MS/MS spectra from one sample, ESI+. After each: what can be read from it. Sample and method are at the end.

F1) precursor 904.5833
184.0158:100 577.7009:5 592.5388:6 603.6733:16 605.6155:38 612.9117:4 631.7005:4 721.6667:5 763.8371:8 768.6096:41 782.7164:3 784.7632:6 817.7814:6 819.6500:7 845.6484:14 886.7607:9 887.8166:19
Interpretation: Best ion formula, uncertain: C47H87NO13P+. Retention time: 3516 s.

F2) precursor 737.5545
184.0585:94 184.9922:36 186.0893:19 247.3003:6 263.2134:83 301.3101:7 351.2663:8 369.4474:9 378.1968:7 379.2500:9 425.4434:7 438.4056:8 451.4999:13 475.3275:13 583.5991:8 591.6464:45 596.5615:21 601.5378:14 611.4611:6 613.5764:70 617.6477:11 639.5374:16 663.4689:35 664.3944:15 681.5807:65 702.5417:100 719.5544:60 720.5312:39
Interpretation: Best ion formula, uncertain: C42H78N2O6P+. This scan alone may not settle the call. Retention time: 3528 s.

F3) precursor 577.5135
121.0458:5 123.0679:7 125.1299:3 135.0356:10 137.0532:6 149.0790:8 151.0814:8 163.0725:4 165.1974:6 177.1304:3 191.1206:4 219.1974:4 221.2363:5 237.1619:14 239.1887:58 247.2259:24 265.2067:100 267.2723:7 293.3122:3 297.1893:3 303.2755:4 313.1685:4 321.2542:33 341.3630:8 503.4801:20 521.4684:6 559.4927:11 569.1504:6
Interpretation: Composition C37H69O4+; not identified further. This scan alone may not settle the call. Retention time: 3539 s.

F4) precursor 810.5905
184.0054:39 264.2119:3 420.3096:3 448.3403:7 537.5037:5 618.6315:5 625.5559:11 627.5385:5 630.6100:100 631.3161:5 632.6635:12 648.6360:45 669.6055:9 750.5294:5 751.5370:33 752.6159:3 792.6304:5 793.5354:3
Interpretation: Best ion formula, uncertain: C46H85NO8P+. This scan alone may not settle the call. Retention time: 3540 s.

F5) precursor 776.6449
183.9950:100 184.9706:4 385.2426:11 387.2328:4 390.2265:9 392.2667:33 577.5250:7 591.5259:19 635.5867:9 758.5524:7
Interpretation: Best ion formula, uncertain: C44H91NO7P+. This scan alone may not settle the call. Retention time: 3553 s.

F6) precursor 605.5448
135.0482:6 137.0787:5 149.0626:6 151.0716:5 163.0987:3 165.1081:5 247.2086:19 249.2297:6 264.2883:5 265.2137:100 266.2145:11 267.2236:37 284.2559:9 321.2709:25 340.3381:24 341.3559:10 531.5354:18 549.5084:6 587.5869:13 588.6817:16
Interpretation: Best ion formula, uncertain: C39H73O4+. Retention time: 3554 s.

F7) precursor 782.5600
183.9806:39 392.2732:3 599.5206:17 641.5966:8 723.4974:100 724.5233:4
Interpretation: Best ion formula, uncertain: C42H82NNaO8P+. Retention time: 3555 s.

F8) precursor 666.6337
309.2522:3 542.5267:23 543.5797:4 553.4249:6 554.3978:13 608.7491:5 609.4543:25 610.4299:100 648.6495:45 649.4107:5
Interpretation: Best ion formula, uncertain: C42H84NO4+. Much of the strong signal is not assigned to this ion. Retention time: 3569 s.

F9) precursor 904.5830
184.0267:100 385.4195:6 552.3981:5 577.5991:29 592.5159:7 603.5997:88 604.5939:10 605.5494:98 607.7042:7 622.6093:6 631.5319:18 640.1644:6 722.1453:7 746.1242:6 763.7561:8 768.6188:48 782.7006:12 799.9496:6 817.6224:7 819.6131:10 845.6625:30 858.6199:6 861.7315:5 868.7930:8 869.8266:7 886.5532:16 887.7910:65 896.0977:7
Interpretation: Best ion formula, uncertain: C47H87NO13P+. (p = 0.53). Retention time: 3581 s.
Peaks:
  886.5532: C47H83O13P+•
  622.6093: C40H80NO3+
  603.5997: C41H79O2+
  552.3981: C28H59NO7P+
  184.0267: C8H9O3P+•

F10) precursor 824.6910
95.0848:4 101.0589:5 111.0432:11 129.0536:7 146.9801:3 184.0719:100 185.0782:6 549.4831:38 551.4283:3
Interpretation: Low-mass fragments fit 111.0432 C6H7O2+, 101.0589 C5H9O2+. No confident formula. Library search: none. Retention time: 3583 s.

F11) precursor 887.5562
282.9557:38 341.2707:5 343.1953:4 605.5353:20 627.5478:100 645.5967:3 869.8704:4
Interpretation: Likely formula C45H85O13P ([M+Na]+, ion C45H85NaO13P+). Likely class: Glycerophospholipids. This scan alone may not settle the call. (p = 0.88). Retention time: 3587 s.
Peaks:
  627.5478: C38H75O6+
  343.1953: C14H31O9+

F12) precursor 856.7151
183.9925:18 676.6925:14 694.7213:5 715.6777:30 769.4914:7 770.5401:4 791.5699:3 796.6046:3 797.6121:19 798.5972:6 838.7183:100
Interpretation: Best ion formula, uncertain: C50H98NO9+. Retention time: 3597 s.

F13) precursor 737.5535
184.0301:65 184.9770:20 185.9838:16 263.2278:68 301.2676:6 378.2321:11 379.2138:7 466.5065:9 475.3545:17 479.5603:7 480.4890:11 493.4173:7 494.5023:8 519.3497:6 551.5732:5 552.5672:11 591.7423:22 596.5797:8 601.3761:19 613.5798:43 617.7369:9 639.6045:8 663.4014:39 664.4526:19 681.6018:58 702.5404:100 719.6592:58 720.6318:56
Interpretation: Best ion formula, uncertain: C42H78N2O6P+. This scan alone may not settle the call. Retention time: 3604 s.

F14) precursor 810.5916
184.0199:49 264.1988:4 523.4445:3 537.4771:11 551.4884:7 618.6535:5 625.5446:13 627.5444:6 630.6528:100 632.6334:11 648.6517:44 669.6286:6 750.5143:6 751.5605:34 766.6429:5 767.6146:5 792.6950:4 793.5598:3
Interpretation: A weak lead: PC 38:4, C46H84NO8P, [M+H]+. (p = 0.56). Retention time: 3606 s.
Peaks:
  751.5605: C44H80O7P+ (loss of C2H5NO)
  630.6528: C43H84NO+

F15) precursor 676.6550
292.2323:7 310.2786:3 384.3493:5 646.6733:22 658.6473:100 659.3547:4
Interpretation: A weak lead: Cer 44:2;O2, C44H85NO3, [M+H]+. This scan alone may not settle the call. (p = 0.55). Retention time: 3608 s.
Peaks:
  658.6473: C44H84NO2+ (loss of H2O)

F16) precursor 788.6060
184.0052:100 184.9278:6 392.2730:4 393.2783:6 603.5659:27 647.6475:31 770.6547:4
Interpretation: A weak lead: PC 36:1, C44H86NO8P, [M+H]+. This scan alone may not settle the call. (p = 0.57). Retention time: 3611 s.
Peaks:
  603.5659: C40H75O3+

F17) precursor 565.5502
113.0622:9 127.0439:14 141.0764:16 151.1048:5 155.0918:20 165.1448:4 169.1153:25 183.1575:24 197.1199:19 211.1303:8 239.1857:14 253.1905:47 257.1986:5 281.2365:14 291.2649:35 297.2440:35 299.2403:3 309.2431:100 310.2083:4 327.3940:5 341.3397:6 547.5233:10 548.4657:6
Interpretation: Best ion formula, uncertain: C37H73O3+. Another ion of the same compound would help confirm this. Retention time: 3615 s.

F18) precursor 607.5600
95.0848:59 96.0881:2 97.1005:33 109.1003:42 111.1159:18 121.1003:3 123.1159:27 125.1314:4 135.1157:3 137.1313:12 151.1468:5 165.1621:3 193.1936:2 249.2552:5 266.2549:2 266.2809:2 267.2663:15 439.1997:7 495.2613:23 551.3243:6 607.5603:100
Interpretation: Composition C39H75O4+; not identified further. Likely class: Glycerolipids. (p = 1.00). Retention time: 3619 s.
Peaks:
  607.5603: C39H75O4+ precursor
  267.2663: C18H35O+
  249.2552: C18H33+
  165.1621: C12H21+
  151.1468: C11H19+
  137.1313: C10H17+
  135.1157: C10H15+
  125.1314: C9H17+
  123.1159: C9H15+
  121.1003: C9H13+
  111.1159: C8H15+
  109.1003: C8H13+
  97.1005: C7H13+
  95.0848: C7H11+

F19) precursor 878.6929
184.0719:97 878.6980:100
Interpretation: Likely formula C52H96NO7P ([M+H]+, ion C52H97NO7P+). Likely class: Glycerophospholipids. (p = 0.86). Retention time: 3620 s.
Peaks:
  878.6980: C52H97NO7P+ precursor
  184.0719: C5H15NO4P+

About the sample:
Species: Homo sapiens
Acquired on: LTQ Orbitrap Velos
Preparation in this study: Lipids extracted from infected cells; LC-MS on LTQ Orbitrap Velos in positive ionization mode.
Run details: method: lipidomics, positive ionization, LTQ Orbitrap Velos; dose: MOI 5; strain: 2B4; time: 12 h post-infection; material: cells; treatment: icSARS-CoV delta ORF6 mutant infection
Data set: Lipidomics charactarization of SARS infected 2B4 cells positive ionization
Tags: proteomics
Repository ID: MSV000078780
